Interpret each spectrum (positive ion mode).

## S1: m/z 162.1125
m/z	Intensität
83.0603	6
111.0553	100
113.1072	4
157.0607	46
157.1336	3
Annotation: Tentative composition C7H16NO3+. Much of the strong signal is not assigned to this ion.

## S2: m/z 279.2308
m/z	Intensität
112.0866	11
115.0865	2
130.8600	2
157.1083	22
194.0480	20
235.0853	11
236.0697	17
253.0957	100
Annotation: Low-mass fragments fit 112.0866 C5H10N3+.

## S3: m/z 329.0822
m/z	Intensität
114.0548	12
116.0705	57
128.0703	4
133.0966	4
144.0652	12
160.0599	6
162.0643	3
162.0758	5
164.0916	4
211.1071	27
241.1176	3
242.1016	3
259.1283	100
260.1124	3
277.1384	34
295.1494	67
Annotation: Low-mass fragments fit 116.0705 C5H10NO2+, 114.0548 C5H8NO2+.

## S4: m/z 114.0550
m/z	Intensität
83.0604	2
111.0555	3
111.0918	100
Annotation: Tentative composition C5H8NO2+. Much of the strong signal is not assigned to this ion.

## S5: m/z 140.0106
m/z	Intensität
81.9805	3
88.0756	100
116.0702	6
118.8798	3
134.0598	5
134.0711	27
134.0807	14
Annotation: No confident match or formula.

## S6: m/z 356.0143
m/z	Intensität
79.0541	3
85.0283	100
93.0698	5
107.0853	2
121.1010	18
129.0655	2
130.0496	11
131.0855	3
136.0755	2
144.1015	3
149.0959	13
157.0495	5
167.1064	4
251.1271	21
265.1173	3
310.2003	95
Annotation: Low-mass fragments fit 130.0496 C5H8NO3+, 121.1010 C9H13+, 85.0283 C4H5O2+.

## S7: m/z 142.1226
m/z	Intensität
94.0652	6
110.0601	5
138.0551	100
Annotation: Composition C8H16NO+; not identified further. Much of the strong signal is not assigned to this ion.

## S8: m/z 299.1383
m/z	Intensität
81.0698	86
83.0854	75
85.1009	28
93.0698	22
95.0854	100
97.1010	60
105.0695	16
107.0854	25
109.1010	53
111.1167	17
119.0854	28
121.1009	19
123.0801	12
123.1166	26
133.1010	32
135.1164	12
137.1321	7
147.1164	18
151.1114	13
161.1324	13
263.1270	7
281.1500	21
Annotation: Low-mass fragments fit 161.1324 C12H17+, 147.1164 C11H15+, 137.1321 C10H17+, 135.1164 C10H15+, 133.1010 C10H13+, 123.1166 C9H15+, 121.1009 C9H13+, 119.0854 C9H11+, 111.1167 C8H15+, 109.1010 C8H13+, 107.0854 C8H11+, 105.0695 C8H9+, 97.1010 C7H13+, 95.0854 C7H11+, 93.0698 C7H9+, 85.1009 C6H13+, 83.0854 C6H11+, 81.0698 C6H9+.

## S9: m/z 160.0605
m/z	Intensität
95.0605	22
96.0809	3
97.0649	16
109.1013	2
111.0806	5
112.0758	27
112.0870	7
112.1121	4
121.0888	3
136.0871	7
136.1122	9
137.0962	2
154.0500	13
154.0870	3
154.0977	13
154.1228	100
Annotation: Tentative composition C6H10NO4+. May be an in-source fragment. Much of the strong signal is not assigned to this ion.

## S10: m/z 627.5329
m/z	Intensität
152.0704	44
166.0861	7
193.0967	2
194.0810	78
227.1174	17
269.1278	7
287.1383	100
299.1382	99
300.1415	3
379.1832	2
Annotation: Ranked ion formulas (unconfirmed): C36H71N2O6+ (87% of fragment height).

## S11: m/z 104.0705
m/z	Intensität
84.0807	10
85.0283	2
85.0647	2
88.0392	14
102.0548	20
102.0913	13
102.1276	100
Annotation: Tentative composition C4H10NO2+. Much of the strong signal is not assigned to this ion.

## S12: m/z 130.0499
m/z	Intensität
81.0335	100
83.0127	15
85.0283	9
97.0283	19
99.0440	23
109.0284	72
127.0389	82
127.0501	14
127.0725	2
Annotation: Composition C5H8NO3+; not identified further. Much of the strong signal is not assigned to this ion.

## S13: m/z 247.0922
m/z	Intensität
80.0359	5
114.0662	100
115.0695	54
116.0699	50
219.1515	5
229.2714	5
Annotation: Low-mass fragments fit 116.0699 C5H10NO2+, 114.0662 C4H8N3O+.

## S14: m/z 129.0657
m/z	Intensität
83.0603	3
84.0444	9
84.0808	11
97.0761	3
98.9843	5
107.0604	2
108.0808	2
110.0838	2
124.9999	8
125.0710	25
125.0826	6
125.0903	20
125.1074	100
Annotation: Composition C5H9N2O2+; not identified further. Much of the strong signal is not assigned to this ion.

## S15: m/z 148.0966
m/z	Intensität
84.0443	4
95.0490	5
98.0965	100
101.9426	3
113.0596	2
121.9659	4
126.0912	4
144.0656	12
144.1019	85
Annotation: Composition C6H14NO3+; not identified further.

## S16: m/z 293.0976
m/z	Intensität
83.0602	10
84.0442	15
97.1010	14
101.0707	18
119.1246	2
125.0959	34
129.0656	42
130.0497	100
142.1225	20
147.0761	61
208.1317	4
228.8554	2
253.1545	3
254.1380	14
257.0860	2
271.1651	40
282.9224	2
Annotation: Low-mass fragments fit 147.0761 C5H11N2O3+, 130.0497 C5H8NO3+, 129.0656 C5H9N2O2+, 101.0707 C4H9N2O+, 97.1010 C7H13+, 84.0442 C4H6NO+, 83.0602 C4H7N2+.

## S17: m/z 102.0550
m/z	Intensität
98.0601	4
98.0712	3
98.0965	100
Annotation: Composition C4H8NO2+; not identified further. Much of the strong signal is not assigned to this ion.

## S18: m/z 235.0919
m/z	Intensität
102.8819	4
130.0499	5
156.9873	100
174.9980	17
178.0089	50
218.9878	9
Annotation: Tentative composition C8H15N2O6+. This ion alone may not settle the call. Much of the strong signal is not assigned to this ion.

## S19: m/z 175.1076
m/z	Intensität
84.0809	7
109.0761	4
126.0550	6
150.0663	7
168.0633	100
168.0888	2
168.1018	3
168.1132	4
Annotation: Tentative composition C7H15N2O3+. Much of the strong signal is not assigned to this ion.
